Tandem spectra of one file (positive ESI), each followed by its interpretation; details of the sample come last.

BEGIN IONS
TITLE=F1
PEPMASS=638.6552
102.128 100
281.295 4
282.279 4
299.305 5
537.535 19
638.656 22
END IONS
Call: Ranked ion formulas (unconfirmed): C40H84N3O2+ 0.68. Assuming C40H84N3O2+: main product ions: 537.535 C34H69N2O2+, 299.305 C18H39N2O+, 282.279 C18H36NO+, 281.295 C18H37N2+, 102.128 C6H16N+. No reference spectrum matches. Retention 398 s. Energy setting: 21.

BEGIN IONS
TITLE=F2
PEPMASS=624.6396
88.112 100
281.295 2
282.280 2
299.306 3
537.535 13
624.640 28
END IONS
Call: Ranked ion formulas (unconfirmed): C39H82N3O2+ 0.48. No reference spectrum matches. Retention 398 s. Energy setting: 21.

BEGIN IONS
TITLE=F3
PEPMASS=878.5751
265.251 2
286.990 11 C9H5NO10+•
603.534 100 C39H71O4+
604.537 7
793.469 2
863.567 3
END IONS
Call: Probably PI 36:3, C45H81O13P, as [M+NH4]+. Retention 399 s. Energy setting: 21.

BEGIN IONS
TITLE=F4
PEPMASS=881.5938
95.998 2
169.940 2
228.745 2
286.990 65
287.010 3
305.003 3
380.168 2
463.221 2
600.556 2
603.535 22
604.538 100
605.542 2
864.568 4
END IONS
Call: Best ion formula, uncertain: C45H87NO13P+. The selected precursor is its M+1 isotope peak. Retention 400 s. Energy setting: 21.

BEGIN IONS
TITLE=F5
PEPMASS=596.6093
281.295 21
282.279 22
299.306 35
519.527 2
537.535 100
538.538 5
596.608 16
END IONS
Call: Mass differences fit C3H9N to 537.535. Ranked ion formulas (unconfirmed): C37H78N3O2+ 0.25. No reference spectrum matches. Retention 400 s. Energy setting: 21.

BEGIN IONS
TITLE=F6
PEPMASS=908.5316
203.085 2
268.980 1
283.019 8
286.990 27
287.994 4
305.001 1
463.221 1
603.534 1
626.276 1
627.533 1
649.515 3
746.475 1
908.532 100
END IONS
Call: Best ion formula, uncertain: C47H81NaO13P+. The selected precursor is its M+1 isotope peak. Retention 402 s. Energy setting: 21.

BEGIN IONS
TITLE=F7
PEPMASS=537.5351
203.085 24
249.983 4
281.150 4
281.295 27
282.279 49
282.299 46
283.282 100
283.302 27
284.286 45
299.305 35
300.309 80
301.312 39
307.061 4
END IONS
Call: Best ion formula, uncertain: C34H69N2O2+. Some main peaks are unassigned, so the spectrum may be mixed. Retention 403 s. Energy setting: 21.

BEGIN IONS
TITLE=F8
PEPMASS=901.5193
102.128 2
146.982 1
215.769 2
262.896 2
298.993 17 C6H13KO9P+
307.061 2 C18H11O5+
318.356 2
339.291 2
402.989 1
466.354 2
603.534 4 C39H71O4+
631.764 2
639.610 2
901.518 100 C45H83KO13P+ (precursor)
END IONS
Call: Tentatively the lipid PI 36:2 (C45H83O13P, [M+K]+). This ion alone may not settle the call. Retention 404 s. Energy setting: 21.

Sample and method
Organism or sample type: Homo sapiens; human cytomegalovirus
Acquired on: Thermo Orbitrap Exploris 240
Preparation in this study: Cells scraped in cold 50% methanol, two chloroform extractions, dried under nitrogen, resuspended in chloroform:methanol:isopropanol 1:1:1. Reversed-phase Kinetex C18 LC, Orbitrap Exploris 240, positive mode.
Run details: method: positive mode, reversed phase C18; material: cultured primary fibroblast cells; time: 72 hours post infection; treatment: HCMV infection with vehicle (water); strain: primary human foreskin fibroblasts (HFF)
Data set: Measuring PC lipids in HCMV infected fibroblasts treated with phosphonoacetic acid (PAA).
